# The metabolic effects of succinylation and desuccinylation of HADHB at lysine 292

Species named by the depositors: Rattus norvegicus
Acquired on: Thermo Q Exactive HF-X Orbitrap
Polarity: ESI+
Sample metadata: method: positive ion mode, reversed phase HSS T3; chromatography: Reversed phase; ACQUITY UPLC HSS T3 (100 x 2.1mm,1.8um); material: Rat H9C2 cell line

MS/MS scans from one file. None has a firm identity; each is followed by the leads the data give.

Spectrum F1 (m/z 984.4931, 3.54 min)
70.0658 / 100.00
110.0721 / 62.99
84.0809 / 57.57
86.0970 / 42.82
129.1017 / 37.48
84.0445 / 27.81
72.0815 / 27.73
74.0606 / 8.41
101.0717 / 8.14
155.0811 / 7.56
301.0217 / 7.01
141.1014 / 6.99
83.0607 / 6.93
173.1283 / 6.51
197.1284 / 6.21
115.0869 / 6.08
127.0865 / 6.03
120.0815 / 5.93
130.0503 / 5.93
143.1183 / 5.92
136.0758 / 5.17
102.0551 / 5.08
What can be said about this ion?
By mass alone: 143.1183 C7H15N2O+, 136.0758 C8H10NO+, 130.0503 C5H8NO3+, 115.0869 C5H11N2O+, 102.0551 C4H8NO2+, 101.0717 C4H9N2O+, 86.0970 C5H12N+, 84.0809 C5H10N+, 84.0445 C4H6NO+, 83.0607 C4H7N2+, 74.0606 C3H8NO+, 72.0815 C4H10N+, 70.0658 C4H8N+. Often a marker: 86.0970 (leucine or isoleucine immonium), 84.0809 (lysine or pipecolate immonium), 84.0445 (glutamate or glutamine fragment); isomers are possible.

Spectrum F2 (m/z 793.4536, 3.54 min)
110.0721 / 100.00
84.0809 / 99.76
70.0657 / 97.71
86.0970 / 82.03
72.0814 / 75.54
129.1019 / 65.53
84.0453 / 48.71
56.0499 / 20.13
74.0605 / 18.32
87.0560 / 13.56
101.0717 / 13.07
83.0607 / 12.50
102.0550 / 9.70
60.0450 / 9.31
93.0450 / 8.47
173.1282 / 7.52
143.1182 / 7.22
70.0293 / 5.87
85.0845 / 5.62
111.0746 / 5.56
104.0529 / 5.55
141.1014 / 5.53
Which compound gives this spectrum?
By mass alone: 143.1182 C7H15N2O+, 102.0550 C4H8NO2+, 101.0717 C4H9N2O+, 93.0450 C5H5N2+, 87.0560 C3H7N2O+, 86.0970 C5H12N+, 84.0809 C5H10N+, 83.0607 C4H7N2+, 74.0605 C3H8NO+, 72.0814 C4H10N+, 70.0657 C4H8N+, 70.0293 C3H4NO+, 60.0450 C2H6NO+, 56.0499 C3H6N+. Often a marker: 86.0970 (leucine or isoleucine immonium), 84.0809 (lysine or pipecolate immonium), 70.0657 (proline immonium); isomers are possible.

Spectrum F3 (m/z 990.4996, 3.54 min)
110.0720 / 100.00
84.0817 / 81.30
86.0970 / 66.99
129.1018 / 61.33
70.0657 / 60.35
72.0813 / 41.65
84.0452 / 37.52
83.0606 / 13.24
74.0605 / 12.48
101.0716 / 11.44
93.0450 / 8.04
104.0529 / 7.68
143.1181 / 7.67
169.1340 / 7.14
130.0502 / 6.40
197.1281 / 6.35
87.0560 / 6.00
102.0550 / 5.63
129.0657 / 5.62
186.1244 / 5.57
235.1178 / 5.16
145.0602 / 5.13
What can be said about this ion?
By mass alone: 169.1340 C9H17N2O+, 145.0602 C5H9N2O3+, 143.1181 C7H15N2O+, 130.0502 C5H8NO3+, 129.0657 C5H9N2O2+, 102.0550 C4H8NO2+, 101.0716 C4H9N2O+, 93.0450 C5H5N2+, 87.0560 C3H7N2O+, 86.0970 C5H12N+, 84.0452 C4H6NO+, 83.0606 C4H7N2+, 74.0605 C3H8NO+, 72.0813 C4H10N+, 70.0657 C4H8N+. Often a marker: 86.0970 (leucine or isoleucine immonium), 84.0452 (glutamate or glutamine fragment), 70.0657 (proline immonium); isomers are possible.

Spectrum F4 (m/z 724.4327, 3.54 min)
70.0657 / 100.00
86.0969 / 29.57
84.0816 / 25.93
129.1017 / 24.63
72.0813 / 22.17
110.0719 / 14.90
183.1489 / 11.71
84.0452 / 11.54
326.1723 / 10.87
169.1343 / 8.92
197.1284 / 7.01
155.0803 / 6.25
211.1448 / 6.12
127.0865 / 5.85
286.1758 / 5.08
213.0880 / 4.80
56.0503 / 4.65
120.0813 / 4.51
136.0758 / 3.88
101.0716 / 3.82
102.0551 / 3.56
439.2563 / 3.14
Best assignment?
By mass alone: 169.1343 C9H17N2O+, 86.0969 C5H12N+, 84.0452 C4H6NO+, 72.0813 C4H10N+, 70.0657 C4H8N+. Often a marker: 86.0969 (leucine or isoleucine immonium), 70.0657 (proline immonium); isomers are possible.

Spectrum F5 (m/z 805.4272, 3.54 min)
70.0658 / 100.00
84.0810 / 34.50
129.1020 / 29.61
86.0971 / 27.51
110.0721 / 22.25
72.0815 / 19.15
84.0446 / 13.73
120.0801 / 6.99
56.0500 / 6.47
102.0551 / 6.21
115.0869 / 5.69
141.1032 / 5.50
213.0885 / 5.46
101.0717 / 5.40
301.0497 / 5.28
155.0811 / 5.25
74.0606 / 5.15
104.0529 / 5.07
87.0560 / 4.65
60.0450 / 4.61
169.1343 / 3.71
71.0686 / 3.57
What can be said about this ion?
By mass alone: 115.0869 C5H11N2O+, 102.0551 C4H8NO2+, 101.0717 C4H9N2O+, 86.0971 C5H12N+, 84.0810 C5H10N+, 84.0446 C4H6NO+, 74.0606 C3H8NO+, 72.0815 C4H10N+, 70.0658 C4H8N+, 56.0500 C3H6N+. Often a marker: 86.0971 (leucine or isoleucine immonium), 84.0810 (lysine or pipecolate immonium), 70.0658 (proline immonium); isomers are possible.

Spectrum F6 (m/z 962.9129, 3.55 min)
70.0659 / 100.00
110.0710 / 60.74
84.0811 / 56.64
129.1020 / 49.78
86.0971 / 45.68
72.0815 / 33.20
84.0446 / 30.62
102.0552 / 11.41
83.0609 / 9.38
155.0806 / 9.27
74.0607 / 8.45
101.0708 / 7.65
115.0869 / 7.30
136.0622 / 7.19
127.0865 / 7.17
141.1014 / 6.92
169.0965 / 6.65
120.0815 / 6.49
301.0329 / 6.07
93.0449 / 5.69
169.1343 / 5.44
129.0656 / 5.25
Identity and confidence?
By mass alone: 169.1343 C9H17N2O+, 129.0656 C5H9N2O2+, 115.0869 C5H11N2O+, 110.0710 C5H8N3+, 102.0552 C4H8NO2+, 101.0708 C4H9N2O+, 93.0449 C5H5N2+, 86.0971 C5H12N+, 84.0811 C5H10N+, 84.0446 C4H6NO+, 83.0609 C4H7N2+, 74.0607 C3H8NO+, 72.0815 C4H10N+, 70.0659 C4H8N+. Often a marker: 110.0710 (histidine immonium), 86.0971 (leucine or isoleucine immonium), 84.0811 (lysine or pipecolate immonium); isomers are possible.

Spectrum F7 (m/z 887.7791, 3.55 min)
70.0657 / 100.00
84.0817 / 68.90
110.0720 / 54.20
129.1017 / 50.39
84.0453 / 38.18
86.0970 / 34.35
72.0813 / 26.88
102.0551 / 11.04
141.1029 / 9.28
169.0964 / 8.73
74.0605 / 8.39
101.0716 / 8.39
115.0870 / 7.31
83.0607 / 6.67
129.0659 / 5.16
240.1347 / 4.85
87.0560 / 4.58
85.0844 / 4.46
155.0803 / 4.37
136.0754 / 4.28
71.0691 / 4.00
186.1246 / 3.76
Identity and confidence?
By mass alone: 129.0659 C5H9N2O2+, 115.0870 C5H11N2O+, 102.0551 C4H8NO2+, 101.0716 C4H9N2O+, 86.0970 C5H12N+, 83.0607 C4H7N2+, 74.0605 C3H8NO+, 72.0813 C4H10N+, 70.0657 C4H8N+. Often a marker: 86.0970 (leucine or isoleucine immonium), 70.0657 (proline immonium); isomers are possible.

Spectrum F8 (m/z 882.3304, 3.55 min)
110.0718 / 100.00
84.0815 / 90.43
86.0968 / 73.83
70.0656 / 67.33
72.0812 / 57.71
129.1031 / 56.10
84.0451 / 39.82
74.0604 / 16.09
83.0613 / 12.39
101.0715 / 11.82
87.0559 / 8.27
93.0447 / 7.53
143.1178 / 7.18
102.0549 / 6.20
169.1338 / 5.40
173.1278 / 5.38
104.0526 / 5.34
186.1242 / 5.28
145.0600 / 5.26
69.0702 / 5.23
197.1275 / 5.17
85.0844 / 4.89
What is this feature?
By mass alone: 169.1338 C9H17N2O+, 102.0549 C4H8NO2+, 101.0715 C4H9N2O+, 93.0447 C5H5N2+, 87.0559 C3H7N2O+, 86.0968 C5H12N+, 84.0815 C5H10N+, 84.0451 C4H6NO+, 74.0604 C3H8NO+, 72.0812 C4H10N+, 70.0656 C4H8N+, 69.0702 C5H9+. Often a marker: 86.0968 (leucine or isoleucine immonium), 84.0815 (lysine or pipecolate immonium), 84.0451 (glutamate or glutamine fragment); isomers are possible.

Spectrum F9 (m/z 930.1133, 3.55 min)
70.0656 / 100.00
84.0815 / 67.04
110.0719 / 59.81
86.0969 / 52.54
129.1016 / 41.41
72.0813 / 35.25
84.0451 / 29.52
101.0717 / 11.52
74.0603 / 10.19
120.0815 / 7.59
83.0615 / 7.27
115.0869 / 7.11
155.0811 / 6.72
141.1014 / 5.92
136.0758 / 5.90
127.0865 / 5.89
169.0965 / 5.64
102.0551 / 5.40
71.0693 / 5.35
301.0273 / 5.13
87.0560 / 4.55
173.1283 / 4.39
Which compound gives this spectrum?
By mass alone: 136.0758 C8H10NO+, 115.0869 C5H11N2O+, 102.0551 C4H8NO2+, 101.0717 C4H9N2O+, 86.0969 C5H12N+, 84.0815 C5H10N+, 84.0451 C4H6NO+, 74.0603 C3H8NO+, 72.0813 C4H10N+, 70.0656 C4H8N+. Often a marker: 86.0969 (leucine or isoleucine immonium), 84.0815 (lysine or pipecolate immonium), 84.0451 (glutamate or glutamine fragment); isomers are possible.

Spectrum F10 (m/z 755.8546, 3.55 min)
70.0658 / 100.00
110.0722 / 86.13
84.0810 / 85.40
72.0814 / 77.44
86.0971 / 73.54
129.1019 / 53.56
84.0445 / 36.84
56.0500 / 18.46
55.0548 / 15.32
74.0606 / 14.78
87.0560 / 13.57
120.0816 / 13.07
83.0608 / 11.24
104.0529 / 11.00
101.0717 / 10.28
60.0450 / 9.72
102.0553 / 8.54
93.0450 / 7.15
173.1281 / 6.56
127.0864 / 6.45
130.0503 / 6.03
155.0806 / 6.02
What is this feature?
By mass alone: 130.0503 C5H8NO3+, 102.0553 C4H8NO2+, 101.0717 C4H9N2O+, 93.0450 C5H5N2+, 87.0560 C3H7N2O+, 86.0971 C5H12N+, 84.0810 C5H10N+, 84.0445 C4H6NO+, 83.0608 C4H7N2+, 74.0606 C3H8NO+, 72.0814 C4H10N+, 70.0658 C4H8N+, 60.0450 C2H6NO+, 56.0500 C3H6N+, 55.0548 C4H7+. Often a marker: 86.0971 (leucine or isoleucine immonium), 84.0810 (lysine or pipecolate immonium), 84.0445 (glutamate or glutamine fragment); isomers are possible.

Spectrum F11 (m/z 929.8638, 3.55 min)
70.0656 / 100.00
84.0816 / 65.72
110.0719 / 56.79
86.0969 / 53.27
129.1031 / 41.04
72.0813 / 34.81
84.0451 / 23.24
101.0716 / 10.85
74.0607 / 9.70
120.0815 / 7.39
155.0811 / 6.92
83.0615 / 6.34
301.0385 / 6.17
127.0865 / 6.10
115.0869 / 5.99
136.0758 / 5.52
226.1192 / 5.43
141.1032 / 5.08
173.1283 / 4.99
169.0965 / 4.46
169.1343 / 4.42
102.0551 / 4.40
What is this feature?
By mass alone: 136.0758 C8H10NO+, 115.0869 C5H11N2O+, 101.0716 C4H9N2O+, 86.0969 C5H12N+, 84.0816 C5H10N+, 84.0451 C4H6NO+, 74.0607 C3H8NO+, 72.0813 C4H10N+, 70.0656 C4H8N+. Often a marker: 86.0969 (leucine or isoleucine immonium), 84.0816 (lysine or pipecolate immonium), 84.0451 (glutamate or glutamine fragment); isomers are possible.

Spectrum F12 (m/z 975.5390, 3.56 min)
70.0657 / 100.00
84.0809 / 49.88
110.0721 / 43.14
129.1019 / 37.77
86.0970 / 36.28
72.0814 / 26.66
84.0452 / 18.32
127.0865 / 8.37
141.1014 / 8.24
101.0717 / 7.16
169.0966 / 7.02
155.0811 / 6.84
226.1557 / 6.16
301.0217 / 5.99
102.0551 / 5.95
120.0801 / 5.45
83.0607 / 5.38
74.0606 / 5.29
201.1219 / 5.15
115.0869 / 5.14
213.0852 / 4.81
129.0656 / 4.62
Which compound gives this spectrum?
By mass alone: 115.0869 C5H11N2O+, 102.0551 C4H8NO2+, 101.0717 C4H9N2O+, 86.0970 C5H12N+, 84.0809 C5H10N+, 84.0452 C4H6NO+, 83.0607 C4H7N2+, 74.0606 C3H8NO+, 72.0814 C4H10N+, 70.0657 C4H8N+. Often a marker: 86.0970 (leucine or isoleucine immonium), 84.0809 (lysine or pipecolate immonium), 84.0452 (glutamate or glutamine fragment); isomers are possible.

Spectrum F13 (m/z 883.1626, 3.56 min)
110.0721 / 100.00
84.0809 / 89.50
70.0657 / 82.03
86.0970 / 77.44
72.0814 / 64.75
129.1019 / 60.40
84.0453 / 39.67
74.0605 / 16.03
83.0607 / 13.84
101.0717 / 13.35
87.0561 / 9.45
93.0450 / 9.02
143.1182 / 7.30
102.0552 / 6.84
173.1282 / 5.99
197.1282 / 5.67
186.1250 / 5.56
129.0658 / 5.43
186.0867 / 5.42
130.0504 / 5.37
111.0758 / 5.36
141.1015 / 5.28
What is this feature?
By mass alone: 143.1182 C7H15N2O+, 130.0504 C5H8NO3+, 129.0658 C5H9N2O2+, 102.0552 C4H8NO2+, 101.0717 C4H9N2O+, 93.0450 C5H5N2+, 87.0561 C3H7N2O+, 86.0970 C5H12N+, 84.0809 C5H10N+, 83.0607 C4H7N2+, 74.0605 C3H8NO+, 72.0814 C4H10N+, 70.0657 C4H8N+. Often a marker: 86.0970 (leucine or isoleucine immonium), 84.0809 (lysine or pipecolate immonium), 70.0657 (proline immonium); isomers are possible.

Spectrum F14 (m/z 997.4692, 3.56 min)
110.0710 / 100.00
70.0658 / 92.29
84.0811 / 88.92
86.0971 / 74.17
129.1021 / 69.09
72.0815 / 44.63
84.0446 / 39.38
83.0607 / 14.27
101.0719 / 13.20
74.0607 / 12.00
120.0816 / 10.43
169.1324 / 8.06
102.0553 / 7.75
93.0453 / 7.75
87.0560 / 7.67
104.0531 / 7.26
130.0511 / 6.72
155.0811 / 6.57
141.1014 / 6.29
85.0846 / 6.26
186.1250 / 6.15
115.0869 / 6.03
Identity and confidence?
By mass alone: 115.0869 C5H11N2O+, 110.0710 C5H8N3+, 102.0553 C4H8NO2+, 93.0453 C5H5N2+, 87.0560 C3H7N2O+, 86.0971 C5H12N+, 84.0811 C5H10N+, 84.0446 C4H6NO+, 83.0607 C4H7N2+, 74.0607 C3H8NO+, 72.0815 C4H10N+, 70.0658 C4H8N+. Often a marker: 110.0710 (histidine immonium), 86.0971 (leucine or isoleucine immonium), 84.0811 (lysine or pipecolate immonium); isomers are possible.

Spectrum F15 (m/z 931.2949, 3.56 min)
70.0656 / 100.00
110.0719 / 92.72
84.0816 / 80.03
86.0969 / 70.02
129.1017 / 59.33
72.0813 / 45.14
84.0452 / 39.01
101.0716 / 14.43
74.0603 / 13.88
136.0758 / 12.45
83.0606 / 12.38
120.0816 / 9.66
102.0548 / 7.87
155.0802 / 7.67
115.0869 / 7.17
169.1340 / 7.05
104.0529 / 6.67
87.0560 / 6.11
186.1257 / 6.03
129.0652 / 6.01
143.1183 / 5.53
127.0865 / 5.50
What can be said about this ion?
By mass alone: 169.1340 C9H17N2O+, 143.1183 C7H15N2O+, 136.0758 C8H10NO+, 129.0652 C5H9N2O2+, 115.0869 C5H11N2O+, 102.0548 C4H8NO2+, 101.0716 C4H9N2O+, 87.0560 C3H7N2O+, 86.0969 C5H12N+, 84.0816 C5H10N+, 84.0452 C4H6NO+, 83.0606 C4H7N2+, 74.0603 C3H8NO+, 72.0813 C4H10N+, 70.0656 C4H8N+. Often a marker: 86.0969 (leucine or isoleucine immonium), 84.0816 (lysine or pipecolate immonium), 84.0452 (glutamate or glutamine fragment); isomers are possible.
